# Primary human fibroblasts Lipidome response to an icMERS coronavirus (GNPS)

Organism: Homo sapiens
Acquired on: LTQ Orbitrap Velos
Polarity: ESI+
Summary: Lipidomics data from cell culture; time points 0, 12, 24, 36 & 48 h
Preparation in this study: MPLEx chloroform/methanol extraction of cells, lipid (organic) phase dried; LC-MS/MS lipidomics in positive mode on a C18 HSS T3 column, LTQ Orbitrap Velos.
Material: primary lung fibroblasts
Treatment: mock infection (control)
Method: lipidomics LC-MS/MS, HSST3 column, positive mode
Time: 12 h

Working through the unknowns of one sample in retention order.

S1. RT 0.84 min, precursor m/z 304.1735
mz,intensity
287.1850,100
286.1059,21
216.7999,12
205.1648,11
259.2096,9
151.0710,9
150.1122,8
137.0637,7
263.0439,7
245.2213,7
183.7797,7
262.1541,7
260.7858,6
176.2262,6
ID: Fragments with one fitting formula: 150.1122 C6H16NO3+.

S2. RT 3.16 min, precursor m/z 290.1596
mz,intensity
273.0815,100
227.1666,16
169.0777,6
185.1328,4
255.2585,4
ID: Ion formula C13H24NO6+; adduct and structure open. This scan alone may not settle the call. Some main peaks are unassigned, so the spectrum may be mixed.

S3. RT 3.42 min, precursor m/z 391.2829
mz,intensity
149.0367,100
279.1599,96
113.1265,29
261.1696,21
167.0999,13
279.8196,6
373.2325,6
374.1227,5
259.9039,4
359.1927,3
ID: Tentative composition C24H39O4+. This scan alone may not settle the call. Some main peaks are unassigned, so the spectrum may be mixed.

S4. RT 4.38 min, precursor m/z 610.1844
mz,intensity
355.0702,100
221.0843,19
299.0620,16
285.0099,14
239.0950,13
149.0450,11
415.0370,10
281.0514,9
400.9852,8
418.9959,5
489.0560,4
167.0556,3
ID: Reads as siloxane background ion. (p = 0.95)

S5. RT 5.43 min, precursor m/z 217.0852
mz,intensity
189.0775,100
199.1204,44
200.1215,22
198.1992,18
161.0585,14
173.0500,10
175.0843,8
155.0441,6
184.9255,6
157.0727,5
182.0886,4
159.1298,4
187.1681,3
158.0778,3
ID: Ion formula C13H13O3+; adduct and structure open. This scan alone may not settle the call. Some main peaks are unassigned, so the spectrum may be mixed.

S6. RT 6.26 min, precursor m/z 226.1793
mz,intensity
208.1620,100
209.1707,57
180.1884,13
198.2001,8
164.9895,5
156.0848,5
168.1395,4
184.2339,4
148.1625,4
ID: Tentative composition C13H24NO2+. This scan alone may not settle the call. Some main peaks are unassigned, so the spectrum may be mixed.

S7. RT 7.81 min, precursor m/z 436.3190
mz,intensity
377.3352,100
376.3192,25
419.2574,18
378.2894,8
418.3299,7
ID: Tentative composition C27H43NNaO2+. Some main peaks are unassigned, so the spectrum may be mixed.

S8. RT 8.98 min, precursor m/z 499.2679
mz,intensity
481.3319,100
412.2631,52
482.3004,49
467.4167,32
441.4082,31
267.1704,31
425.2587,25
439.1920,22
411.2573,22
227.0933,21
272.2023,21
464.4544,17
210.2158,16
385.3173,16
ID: Tentative composition C27H40NaO7+. Another ion of the same compound would help confirm this.

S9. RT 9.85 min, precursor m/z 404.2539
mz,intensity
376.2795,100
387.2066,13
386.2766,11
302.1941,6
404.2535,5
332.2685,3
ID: Tentative composition C22H34N3O4+. This scan alone may not settle the call. Some main peaks are unassigned, so the spectrum may be mixed.

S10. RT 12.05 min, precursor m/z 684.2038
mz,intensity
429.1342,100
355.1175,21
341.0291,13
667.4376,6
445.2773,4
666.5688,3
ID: Reads as siloxane background ion. This scan alone may not settle the call. (p = 0.93)

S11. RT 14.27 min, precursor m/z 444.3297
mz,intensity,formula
315.1802,100,C16H27O6+
133.0860,59,
165.0910,51,C10H13O2+
121.0648,37,C8H9O+
277.2163,27,
209.1171,24,C12H17O3+
233.1899,17,C16H25O+
177.1119,10,
427.3051,9,C24H43O6+
227.1278,7,C12H19O4+
147.0805,6,C10H11O+
271.1541,6,C14H23O5+
321.2426,4,
ID: Tentatively CC(C)(C)CC(C)(C)c1ccc(OCCOCCOCCOCCOCCO)cc1 (C24H42O6, [M+NH4]+). Likely class: Benzene and substituted derivatives. (p = 0.58).
Ranked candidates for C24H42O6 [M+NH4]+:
CC(C)(C)CC(C)(C)c1ccc(OCCOCCOCCOCCOCCO)cc1 (0.58)
CCCCCC(C)(C)c1ccc(OCCOCCOCCOCCOCCO)cc1 (0.04)
none of these (0.38)

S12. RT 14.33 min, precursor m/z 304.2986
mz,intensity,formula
304.3003,100,precursor
212.2373,11,C14H30N+
91.0544,9,C7H7+
213.2408,4,
92.0577,1,
ID: Tentatively Benzododecinium, CCCCCCCCCCCC[N+](C)(C)Cc1ccccc1 or a related isomer (C21H38N, [M]+). (p = 0.62).
Ranked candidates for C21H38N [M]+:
Benzododecinium, CCCCCCCCCCCC[N+](C)(C)Cc1ccccc1 (0.62)
none of these (0.38)

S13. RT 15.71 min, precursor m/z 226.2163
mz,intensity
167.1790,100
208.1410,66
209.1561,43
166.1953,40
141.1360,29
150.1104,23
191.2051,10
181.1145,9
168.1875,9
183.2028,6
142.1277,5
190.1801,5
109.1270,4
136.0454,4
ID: Tentative composition C14H28NO+. Some main peaks are unassigned, so the spectrum may be mixed.

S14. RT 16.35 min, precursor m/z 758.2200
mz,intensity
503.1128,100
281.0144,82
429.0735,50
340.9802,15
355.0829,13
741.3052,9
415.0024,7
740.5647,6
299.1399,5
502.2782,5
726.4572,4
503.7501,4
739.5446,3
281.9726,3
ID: Reads as siloxane background ion. This scan alone may not settle the call. (p = 0.93)

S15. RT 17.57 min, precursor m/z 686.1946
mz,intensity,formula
431.0873,100,C10H23O18+
361.0262,96,
359.0287,91,C6H15O17+
357.0681,82,
355.0699,63,
360.0290,51,
429.0891,47,C14H21O15+
221.0842,46,C15H11NO+•
343.0156,44,C9H11O14+
430.0888,38,C21H18O10+•
356.0709,31,
341.0178,31,
149.0449,31,C5H9O5+
225.0435,29,C13H7NO3+•
ID: Tentative composition C29H36NO18+. (p = 0.50)
